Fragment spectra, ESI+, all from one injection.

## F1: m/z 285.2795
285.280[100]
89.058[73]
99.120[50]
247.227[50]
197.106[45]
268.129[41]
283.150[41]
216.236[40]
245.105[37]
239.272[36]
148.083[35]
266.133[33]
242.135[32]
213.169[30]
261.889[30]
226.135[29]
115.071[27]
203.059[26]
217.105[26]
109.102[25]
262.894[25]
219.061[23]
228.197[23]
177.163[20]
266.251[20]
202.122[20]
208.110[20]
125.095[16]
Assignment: Ion formula probably C18H37O2+. Some main peaks are unassigned, so the spectrum may be mixed. Retention time: 8.5 min.

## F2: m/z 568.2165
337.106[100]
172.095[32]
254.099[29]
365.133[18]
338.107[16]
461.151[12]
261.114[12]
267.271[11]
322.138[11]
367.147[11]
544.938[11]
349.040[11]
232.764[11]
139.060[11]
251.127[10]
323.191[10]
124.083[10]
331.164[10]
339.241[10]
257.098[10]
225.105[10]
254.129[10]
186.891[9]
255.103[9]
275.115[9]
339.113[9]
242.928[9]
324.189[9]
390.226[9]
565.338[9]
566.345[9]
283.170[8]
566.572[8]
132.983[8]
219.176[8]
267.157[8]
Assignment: Neutral losses: C8H13NO5 to 365.133. Candidate ion formulas, none certain: C28H35NNaO10+, score 0.08. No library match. Retention time: 8.5 min.

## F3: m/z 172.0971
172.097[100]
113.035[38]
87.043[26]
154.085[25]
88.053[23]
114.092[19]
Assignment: C8H14NO3+; most likely C8H13NO3 as [M+H]+. No structure assigned. Confidence 0.87. Retention time: 8.5 min.
Candidates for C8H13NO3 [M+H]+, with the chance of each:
- Crotanecine, OCC1=CCN2CC(O)C(O)C12 (9%)
- 2-(2,6-dimethylmorpholin-3-yl)-2-oxoacetaldehyde, CC1CNC(C(=O)C=O)C(C)O1 (3%)
- not listed (88%)
Annotated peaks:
- 87.043: C4H7O2+ (C4H7NO lost)
- 114.092: C6H12NO+ (C2H2O2 lost)
- 154.085: C8H12NO2+ (H2O lost)
- 172.097: C8H14NO3+ (precursor)

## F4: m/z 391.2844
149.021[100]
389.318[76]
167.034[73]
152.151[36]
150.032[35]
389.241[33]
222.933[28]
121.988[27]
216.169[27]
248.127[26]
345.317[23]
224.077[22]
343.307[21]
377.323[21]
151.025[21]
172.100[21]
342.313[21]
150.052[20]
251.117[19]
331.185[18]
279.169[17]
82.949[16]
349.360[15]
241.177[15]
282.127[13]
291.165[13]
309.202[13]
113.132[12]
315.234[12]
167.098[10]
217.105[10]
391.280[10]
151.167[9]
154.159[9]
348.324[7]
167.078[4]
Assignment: Ion formula probably C24H39O4+. Some main peaks are unassigned, so the spectrum may be mixed. Retention time: 8.6 min.

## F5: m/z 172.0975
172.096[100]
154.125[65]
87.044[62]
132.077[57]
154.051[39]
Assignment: Ion formula probably C8H14NO3+. This scan alone may not settle the call. Confidence 0.83. Retention time: 8.4 min.
Annotated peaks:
- 87.044: C4H7O2+ (C4H7NO lost)
- 172.096: C8H14NO3+ (precursor)

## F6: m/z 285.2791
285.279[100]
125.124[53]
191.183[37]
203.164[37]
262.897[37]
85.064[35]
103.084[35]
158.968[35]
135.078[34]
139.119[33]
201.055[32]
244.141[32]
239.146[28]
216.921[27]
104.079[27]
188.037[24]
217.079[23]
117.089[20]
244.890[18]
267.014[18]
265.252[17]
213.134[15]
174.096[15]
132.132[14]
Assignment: Ion formula probably C18H37O2+. This scan alone may not settle the call. Some main peaks are unassigned, so the spectrum may be mixed. Retention time: 8.6 min.

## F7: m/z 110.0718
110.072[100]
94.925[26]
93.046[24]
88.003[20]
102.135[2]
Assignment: Ion formula probably C5H8N3+. Retention time: 8.4 min.

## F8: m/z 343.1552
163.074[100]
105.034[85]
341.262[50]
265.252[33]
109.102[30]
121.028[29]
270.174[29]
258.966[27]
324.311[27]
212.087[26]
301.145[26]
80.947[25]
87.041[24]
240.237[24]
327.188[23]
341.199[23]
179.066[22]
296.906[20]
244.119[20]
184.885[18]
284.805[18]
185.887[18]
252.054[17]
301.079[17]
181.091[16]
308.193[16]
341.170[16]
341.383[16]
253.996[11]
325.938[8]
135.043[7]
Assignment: Ion formula probably C20H23O5+. Some main peaks are unassigned, so the spectrum may be mixed. Retention time: 8.5 min.

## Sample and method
Sample origin: Homo sapiens
Instrument: maXis (Bruker Daltonics maXis series)
Preparation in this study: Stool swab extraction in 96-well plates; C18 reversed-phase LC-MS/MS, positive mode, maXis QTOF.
Study design: Human stool samples were profiled to compare high and low biomass swab and extraction approaches by LC-MS/MS. Runs include a dilution series of a stool sample and plate-based swab extractions.
Material: human stool
Data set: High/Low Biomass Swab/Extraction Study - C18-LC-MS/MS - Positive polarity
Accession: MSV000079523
